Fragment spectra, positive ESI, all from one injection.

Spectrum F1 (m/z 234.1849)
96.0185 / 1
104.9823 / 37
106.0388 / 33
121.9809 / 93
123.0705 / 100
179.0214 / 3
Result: Composition C15H24NO+; not identified further. This scan alone may not settle the call. Much of the strong signal is not assigned to this ion. RT 80.6 min. CE 35.

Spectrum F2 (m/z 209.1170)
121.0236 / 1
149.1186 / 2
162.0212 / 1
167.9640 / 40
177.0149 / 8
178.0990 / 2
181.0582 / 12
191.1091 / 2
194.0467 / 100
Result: Ion formula probably C12H17O3+. Much of the strong signal is not assigned to this ion. RT 80.7 min. CE 35.

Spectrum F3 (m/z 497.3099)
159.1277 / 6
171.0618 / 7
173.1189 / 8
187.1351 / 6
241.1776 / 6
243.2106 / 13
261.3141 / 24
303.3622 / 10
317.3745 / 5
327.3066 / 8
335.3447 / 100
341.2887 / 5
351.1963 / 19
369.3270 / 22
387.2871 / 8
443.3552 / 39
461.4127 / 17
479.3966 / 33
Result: Ion formula probably C27H45O8+. This scan alone may not settle the call. Much of the strong signal is not assigned to this ion. RT 80.7 min. CE 35.

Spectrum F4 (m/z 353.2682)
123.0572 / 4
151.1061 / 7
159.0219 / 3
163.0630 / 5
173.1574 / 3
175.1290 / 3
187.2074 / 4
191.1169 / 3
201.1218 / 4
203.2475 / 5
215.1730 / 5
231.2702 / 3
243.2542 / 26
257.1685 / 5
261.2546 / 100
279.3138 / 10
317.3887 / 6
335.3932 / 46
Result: Composition C21H37O4+; not identified further. This scan alone may not settle the call. Much of the strong signal is not assigned to this ion. RT 80.7 min. CE 35.

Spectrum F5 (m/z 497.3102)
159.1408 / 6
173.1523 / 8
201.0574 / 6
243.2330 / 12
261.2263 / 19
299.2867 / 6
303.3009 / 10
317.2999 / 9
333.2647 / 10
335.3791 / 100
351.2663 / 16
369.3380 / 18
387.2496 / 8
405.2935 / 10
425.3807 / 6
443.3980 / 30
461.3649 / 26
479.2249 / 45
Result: Ion formula probably C27H45O8+. This scan alone may not settle the call. Much of the strong signal is not assigned to this ion. RT 80.8 min. CE 35.

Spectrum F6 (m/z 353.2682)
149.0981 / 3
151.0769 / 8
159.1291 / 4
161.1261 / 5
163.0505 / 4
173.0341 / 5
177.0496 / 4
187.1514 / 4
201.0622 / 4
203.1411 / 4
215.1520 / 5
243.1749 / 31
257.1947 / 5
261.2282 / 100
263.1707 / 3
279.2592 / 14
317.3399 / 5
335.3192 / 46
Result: Composition C21H37O4+; not identified further. This scan alone may not settle the call. Much of the strong signal is not assigned to this ion. RT 80.8 min. CE 35.

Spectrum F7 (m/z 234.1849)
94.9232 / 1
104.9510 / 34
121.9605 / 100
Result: Composition C15H24NO+; not identified further. This scan alone may not settle the call. Much of the strong signal is not assigned to this ion. RT 80.8 min. CE 35.

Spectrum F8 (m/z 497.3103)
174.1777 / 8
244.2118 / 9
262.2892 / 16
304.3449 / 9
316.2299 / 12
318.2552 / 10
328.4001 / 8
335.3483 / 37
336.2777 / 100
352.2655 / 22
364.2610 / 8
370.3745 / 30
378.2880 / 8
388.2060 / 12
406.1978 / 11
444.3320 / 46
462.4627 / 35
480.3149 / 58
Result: Ion formula probably C27H45O8+. This scan alone may not settle the call. Much of the strong signal is not assigned to this ion. RT 80.9 min. CE 35.

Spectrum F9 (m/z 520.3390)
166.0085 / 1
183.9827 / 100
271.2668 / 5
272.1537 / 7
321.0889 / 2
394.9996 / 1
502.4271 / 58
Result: Composition C26H51NO7P+; not identified further. This scan alone may not settle the call. Much of the strong signal is not assigned to this ion. RT 80.9 min. CE 35.

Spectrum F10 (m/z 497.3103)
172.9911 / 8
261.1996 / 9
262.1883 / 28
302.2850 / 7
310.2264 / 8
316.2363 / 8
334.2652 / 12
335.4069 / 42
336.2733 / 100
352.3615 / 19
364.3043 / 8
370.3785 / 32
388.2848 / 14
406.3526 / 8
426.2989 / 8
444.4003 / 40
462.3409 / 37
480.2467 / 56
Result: Ion formula probably C27H45O8+. This scan alone may not settle the call. Much of the strong signal is not assigned to this ion. RT 80.9 min. CE 35.

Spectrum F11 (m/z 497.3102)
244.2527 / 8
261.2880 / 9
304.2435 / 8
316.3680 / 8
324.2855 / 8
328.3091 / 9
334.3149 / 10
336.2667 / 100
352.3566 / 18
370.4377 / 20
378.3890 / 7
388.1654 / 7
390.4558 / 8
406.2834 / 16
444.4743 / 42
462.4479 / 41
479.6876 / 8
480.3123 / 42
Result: Ion formula probably C27H45O8+. This scan alone may not settle the call. RT 80.9 min. CE 35.

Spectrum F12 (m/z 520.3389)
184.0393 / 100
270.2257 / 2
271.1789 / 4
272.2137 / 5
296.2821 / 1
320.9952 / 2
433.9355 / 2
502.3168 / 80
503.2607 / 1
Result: A weak lead: LPC 18:2, C26H50NO7P, [M+H]+. This scan alone may not settle the call. RT 80.9 min. CE 35.
Assigned peaks: 184.0393: C11H6NO2+

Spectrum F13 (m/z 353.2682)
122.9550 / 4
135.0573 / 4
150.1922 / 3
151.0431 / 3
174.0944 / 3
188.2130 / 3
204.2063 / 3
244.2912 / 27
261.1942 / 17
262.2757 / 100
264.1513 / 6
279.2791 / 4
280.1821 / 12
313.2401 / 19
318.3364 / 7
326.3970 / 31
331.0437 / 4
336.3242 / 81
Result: Composition C21H37O4+; not identified further. This scan alone may not settle the call. Much of the strong signal is not assigned to this ion. RT 80.9 min. CE 35.

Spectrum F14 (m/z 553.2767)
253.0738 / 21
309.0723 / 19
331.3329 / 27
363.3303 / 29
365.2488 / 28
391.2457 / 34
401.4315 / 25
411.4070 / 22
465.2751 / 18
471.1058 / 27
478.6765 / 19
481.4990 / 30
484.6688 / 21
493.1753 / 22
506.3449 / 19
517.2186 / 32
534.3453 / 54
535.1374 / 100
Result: Ion formula probably C30H42NaO8+. Much of the strong signal is not assigned to this ion. RT 81.0 min. CE 35.

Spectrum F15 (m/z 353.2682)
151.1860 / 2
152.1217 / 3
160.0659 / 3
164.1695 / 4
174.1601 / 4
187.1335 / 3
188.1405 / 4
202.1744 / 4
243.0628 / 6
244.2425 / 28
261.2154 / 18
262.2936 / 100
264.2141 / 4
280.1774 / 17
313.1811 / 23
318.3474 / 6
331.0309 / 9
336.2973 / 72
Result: Composition C21H37O4+; not identified further. This scan alone may not settle the call. Much of the strong signal is not assigned to this ion. RT 81.0 min. CE 35.

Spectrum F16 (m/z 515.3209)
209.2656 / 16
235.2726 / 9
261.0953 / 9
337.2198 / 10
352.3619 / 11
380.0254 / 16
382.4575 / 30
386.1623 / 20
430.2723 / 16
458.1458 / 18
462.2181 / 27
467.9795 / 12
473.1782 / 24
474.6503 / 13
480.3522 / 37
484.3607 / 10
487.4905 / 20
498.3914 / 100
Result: Ion formula probably C27H47O9+. Another ion of the same compound would help confirm this. Much of the strong signal is not assigned to this ion. RT 81.0 min. CE 35.

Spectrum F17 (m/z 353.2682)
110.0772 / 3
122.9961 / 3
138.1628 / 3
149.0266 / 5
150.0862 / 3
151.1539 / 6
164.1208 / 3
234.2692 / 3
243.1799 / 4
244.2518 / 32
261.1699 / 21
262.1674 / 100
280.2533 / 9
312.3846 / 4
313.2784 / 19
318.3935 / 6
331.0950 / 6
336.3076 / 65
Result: Composition C21H37O4+; not identified further. This scan alone may not settle the call. Much of the strong signal is not assigned to this ion. RT 81.0 min. CE 35.

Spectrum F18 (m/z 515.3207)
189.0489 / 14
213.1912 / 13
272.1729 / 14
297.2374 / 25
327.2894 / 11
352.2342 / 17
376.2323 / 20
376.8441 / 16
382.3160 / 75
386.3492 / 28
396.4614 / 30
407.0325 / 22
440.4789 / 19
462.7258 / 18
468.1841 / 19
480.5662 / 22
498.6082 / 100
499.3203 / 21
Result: Ion formula probably C27H47O9+. Another ion of the same compound would help confirm this. Much of the strong signal is not assigned to this ion. RT 81.0 min. CE 35.

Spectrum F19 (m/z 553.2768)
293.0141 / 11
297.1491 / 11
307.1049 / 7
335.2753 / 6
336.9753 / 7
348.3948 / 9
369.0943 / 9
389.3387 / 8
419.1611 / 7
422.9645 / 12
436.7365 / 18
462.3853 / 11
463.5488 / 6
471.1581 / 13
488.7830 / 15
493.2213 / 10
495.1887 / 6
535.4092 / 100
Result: Ion formula probably C27H46KO9+. Another ion of the same compound would help confirm this. Much of the strong signal is not assigned to this ion. RT 81.0 min. CE 35.

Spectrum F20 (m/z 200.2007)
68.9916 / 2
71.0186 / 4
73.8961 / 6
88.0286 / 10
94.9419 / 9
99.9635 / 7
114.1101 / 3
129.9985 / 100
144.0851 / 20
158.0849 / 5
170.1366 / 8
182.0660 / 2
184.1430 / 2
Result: Ion formula probably C12H26NO+. Much of the strong signal is not assigned to this ion. RT 81.1 min. CE 35.

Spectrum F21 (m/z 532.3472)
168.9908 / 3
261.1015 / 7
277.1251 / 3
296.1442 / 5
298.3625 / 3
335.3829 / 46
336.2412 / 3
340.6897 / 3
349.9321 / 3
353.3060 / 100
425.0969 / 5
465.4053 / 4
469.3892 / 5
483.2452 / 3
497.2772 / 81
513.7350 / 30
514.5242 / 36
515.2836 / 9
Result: Ion formula probably C27H50NO9+. This scan alone may not settle the call. Much of the strong signal is not assigned to this ion. RT 81.1 min. CE 35.

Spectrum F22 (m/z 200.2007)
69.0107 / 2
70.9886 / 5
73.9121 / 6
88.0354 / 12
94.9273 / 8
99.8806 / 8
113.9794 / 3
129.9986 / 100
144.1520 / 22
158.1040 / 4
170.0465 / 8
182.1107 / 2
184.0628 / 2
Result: Ion formula probably C12H26NO+. Much of the strong signal is not assigned to this ion. RT 81.1 min. CE 35.

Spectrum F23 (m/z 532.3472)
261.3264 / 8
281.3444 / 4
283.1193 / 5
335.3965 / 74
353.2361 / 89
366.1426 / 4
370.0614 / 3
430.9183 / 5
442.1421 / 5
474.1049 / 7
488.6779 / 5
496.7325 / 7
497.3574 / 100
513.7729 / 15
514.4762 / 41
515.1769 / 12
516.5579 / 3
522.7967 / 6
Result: Ion formula probably C27H50NO9+. This scan alone may not settle the call. Much of the strong signal is not assigned to this ion. RT 81.2 min. CE 35.

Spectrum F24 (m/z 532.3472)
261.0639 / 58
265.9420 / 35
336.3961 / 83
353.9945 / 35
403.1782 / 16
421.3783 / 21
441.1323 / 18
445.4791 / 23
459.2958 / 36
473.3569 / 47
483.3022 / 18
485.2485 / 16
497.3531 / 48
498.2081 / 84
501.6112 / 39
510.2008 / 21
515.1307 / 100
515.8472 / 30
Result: Ion formula probably C27H50NO9+. This scan alone may not settle the call. Much of the strong signal is not assigned to this ion. RT 81.2 min. CE 35.

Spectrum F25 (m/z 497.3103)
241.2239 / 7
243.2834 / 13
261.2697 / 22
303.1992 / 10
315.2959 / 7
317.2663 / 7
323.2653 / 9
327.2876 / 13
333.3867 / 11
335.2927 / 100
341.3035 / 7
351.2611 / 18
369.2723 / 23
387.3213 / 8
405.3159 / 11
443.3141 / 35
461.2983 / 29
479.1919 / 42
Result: Ion formula probably C27H45O8+. This scan alone may not settle the call. Much of the strong signal is not assigned to this ion. RT 81.2 min. CE 35.

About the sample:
Listed for the study as a whole: Petroselinum crispum, blank sample
Acquired on: LTQ-FT (Thermo Fisher Scientific)
This injection: organism: Petroselinum crispum; treatment: greenhouse grown, 34S labeled; tissue: shoot; cultivar: Paramount
Dataset: LC-MS analysis of parsley
Repository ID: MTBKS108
